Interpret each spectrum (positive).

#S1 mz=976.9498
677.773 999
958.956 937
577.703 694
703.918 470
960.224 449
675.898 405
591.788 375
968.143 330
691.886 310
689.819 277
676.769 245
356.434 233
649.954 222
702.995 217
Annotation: Tentative composition C63H124NO5+. What was isolated is the M+2 isotope of that ion. Retention time: 4476 s.

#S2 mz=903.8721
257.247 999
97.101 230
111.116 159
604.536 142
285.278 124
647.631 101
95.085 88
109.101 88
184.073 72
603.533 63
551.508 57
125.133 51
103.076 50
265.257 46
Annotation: Tentative composition C59H115O5+. Retention time: 4450 s.
Peaks:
- 647.631 C43H83O3+
- 285.278 C18H37O2+
- 257.247 C16H33O2+
- 125.133 C9H17+
- 111.116 C8H15+
- 109.101 C8H13+
- 103.076 C5H11O2+
- 97.101 C7H13+
- 95.085 C7H11+

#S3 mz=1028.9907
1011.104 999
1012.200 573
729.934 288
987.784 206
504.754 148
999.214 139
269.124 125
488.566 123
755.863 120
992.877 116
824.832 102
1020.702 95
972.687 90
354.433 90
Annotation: Tentative composition C67H130NO5+. This scan alone may not settle the call. Retention time: 4509 s.

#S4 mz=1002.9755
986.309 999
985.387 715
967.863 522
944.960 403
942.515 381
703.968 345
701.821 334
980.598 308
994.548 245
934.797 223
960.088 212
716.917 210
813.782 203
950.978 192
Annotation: Tentative composition C65H128NO5+. This scan alone may not settle the call. Much of the strong signal is not assigned to this ion. Retention time: 4508 s.

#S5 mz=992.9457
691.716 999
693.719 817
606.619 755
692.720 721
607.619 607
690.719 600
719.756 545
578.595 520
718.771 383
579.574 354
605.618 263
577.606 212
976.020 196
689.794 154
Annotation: Tentative composition C63H124NO6+. What was isolated is the M+2 isotope of that ion. Retention time: 4459 s.

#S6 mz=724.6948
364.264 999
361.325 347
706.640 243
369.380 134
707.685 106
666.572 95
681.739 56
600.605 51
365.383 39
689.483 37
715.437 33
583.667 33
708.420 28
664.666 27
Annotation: Ion C49H90NO2+, likely [M+NH4]+ of C49H86O2; structure open. Retention time: 4497 s.

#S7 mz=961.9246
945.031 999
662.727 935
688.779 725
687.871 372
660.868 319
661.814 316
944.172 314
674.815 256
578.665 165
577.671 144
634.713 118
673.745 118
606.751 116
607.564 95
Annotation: Tentative composition C61H121N2O5+. This ion alone may not settle the call. Retention time: 4453 s.

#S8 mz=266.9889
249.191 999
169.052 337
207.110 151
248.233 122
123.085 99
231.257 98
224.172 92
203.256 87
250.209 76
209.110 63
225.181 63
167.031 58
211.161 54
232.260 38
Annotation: Reads as inorganic or metal-containing ion. This scan alone may not settle the call. Retention time: 4469 s.

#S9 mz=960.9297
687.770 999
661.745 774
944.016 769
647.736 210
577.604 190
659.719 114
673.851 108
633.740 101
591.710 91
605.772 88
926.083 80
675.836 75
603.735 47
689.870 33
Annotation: Tentative composition C62H122NO5+. This scan alone may not settle the call. Retention time: 4460 s.
Peaks:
- 687.770 C49H99+

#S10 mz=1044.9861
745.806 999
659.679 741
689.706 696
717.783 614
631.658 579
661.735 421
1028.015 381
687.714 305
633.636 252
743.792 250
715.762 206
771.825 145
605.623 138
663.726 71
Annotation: Tentative composition C67H130NO6+. Retention time: 4484 s.

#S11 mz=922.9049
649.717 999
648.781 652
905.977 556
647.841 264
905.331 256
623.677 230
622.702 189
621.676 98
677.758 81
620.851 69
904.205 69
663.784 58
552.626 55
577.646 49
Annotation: Tentative composition C59H118NO5+. What was isolated is the M+2 isotope of that ion. Retention time: 4447 s.

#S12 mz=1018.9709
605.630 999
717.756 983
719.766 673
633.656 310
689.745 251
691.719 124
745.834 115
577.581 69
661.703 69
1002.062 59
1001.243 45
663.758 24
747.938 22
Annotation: The ion is C65H128NO6+. This scan alone may not settle the call. Retention time: 4493 s.

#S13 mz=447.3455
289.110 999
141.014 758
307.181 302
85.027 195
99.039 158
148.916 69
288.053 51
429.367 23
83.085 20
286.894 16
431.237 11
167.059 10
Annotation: Tentative composition C28H47O4+. This scan alone may not settle the call. Much of the strong signal is not assigned to this ion. Retention time: 4458 s.

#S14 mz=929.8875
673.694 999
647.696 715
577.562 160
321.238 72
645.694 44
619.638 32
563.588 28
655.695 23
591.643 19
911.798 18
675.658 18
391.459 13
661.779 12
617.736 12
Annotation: Tentative composition C61H117O5+. This ion alone may not settle the call. Much of the strong signal is not assigned to this ion. Retention time: 4445 s.

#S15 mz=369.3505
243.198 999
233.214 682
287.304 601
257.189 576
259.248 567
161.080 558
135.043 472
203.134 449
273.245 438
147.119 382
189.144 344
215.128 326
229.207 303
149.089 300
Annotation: The ion is C27H45+. This scan alone may not settle the call. Much of the strong signal is not assigned to this ion. Retention time: 4457 s.

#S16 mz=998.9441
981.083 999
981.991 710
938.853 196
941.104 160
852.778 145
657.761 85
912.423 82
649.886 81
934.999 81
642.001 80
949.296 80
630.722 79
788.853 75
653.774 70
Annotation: Tentative composition C65H124NO5+. This scan alone may not settle the call. Retention time: 4471 s.

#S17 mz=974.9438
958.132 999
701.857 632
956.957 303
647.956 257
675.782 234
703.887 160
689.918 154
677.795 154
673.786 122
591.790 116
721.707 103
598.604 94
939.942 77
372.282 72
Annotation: Tentative composition C63H124NO5+. Retention time: 4474 s.

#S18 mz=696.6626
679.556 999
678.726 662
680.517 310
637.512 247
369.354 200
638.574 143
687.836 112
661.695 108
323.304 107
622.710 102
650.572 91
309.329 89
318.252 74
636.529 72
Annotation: Tentative composition C47H86NO2+. Retention time: 4455 s.

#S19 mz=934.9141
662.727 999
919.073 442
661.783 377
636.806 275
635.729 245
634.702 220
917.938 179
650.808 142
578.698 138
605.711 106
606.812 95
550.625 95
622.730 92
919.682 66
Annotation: Tentative composition C60H120NO5+. This scan alone may not settle the call. Retention time: 4465 s.

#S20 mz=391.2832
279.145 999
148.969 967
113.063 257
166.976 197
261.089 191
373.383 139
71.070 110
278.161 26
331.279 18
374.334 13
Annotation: Tentative composition C24H39O4+. This scan alone may not settle the call. Much of the strong signal is not assigned to this ion. Retention time: 4492 s.

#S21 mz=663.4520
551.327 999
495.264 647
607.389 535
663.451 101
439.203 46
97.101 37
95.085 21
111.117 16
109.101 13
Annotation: Tentatively Tris(2,4-di-tert-butylphenyl)phosphate, CC(C)(C)c1ccc(OP(=O)(Oc2ccc(C(C)(C)C)cc2C(C)(C)C)Oc2ccc(C(C)(C)C)cc2C(C)(C)C)c(C(C)(C)C)c1 (C42H63O4P, [M+H]+). Retention time: 4462 s.
Ranked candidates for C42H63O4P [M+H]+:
- Tris(2,4-di-tert-butylphenyl)phosphate, CC(C)(C)c1ccc(OP(=O)(Oc2ccc(C(C)(C)C)cc2C(C)(C)C)Oc2ccc(C(C)(C)C)cc2C(C)(C)C)c(C(C)(C)C)c1 (0.54)
- tris(3,5-ditert-butylphenyl) phosphate, CC(C)(C)c1cc(OP(=O)(Oc2cc(C(C)(C)C)cc(C(C)(C)C)c2)Oc2cc(C(C)(C)C)cc(C(C)(C)C)c2)cc(C(C)(C)C)c1 (0.04)
- not listed (0.42)
Peaks:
- 663.451 C42H64O4P+ precursor
- 607.389 C38H56O4P+ loss of C4H8
- 551.327 C34H48O4P+ loss of C8H16
- 495.264 C30H40O4P+ loss of C12H24
- 439.203 C26H32O4P+

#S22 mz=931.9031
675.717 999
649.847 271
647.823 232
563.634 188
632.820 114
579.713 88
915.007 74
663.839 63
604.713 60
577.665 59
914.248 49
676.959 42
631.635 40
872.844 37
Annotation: Tentative composition C61H119O5+. This scan alone may not settle the call. Retention time: 4488 s.

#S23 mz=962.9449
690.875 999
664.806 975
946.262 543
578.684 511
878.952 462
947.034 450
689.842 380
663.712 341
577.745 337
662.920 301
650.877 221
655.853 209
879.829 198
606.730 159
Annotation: Tentative composition C62H124NO5+. This scan alone may not settle the call. Retention time: 4503 s.

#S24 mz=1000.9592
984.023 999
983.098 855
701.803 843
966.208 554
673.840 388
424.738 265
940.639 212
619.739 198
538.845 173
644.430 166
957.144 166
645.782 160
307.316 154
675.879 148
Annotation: Tentative composition C65H126NO5+. This scan alone may not settle the call. Retention time: 4475 s.

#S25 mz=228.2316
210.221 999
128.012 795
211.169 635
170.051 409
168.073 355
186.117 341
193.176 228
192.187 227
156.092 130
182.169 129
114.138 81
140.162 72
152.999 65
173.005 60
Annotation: Tentative composition C14H30NO+. Retention time: 4505 s.

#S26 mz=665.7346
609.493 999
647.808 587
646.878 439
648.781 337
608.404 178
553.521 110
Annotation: Reads as inorganic or metal-containing ion. Retention time: 4500 s.

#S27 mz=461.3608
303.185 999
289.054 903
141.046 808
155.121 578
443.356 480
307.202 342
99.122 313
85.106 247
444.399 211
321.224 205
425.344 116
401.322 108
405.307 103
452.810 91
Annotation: Tentative composition C29H49O4+. This scan alone may not settle the call. Much of the strong signal is not assigned to this ion. Retention time: 4511 s.

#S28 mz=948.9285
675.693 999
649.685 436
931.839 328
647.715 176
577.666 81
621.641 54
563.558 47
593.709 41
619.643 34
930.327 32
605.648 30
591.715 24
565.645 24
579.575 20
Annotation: Tentative composition C61H122NO5+. Retention time: 4479 s.

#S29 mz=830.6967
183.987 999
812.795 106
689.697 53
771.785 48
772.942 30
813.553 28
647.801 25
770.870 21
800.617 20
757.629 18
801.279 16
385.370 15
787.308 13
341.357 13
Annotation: Tentative composition C48H97NO7P+. This scan alone may not settle the call. Retention time: 4512 s.

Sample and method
Organism or sample type: Homo sapiens
Instrument: LTQ Orbitrap Velos
Treatment: MERS-CoV delta16 mutant infection
Method: lipidomics, positive mode
Material: Calu-3 2B4 cells
Time: 3 hours
Project: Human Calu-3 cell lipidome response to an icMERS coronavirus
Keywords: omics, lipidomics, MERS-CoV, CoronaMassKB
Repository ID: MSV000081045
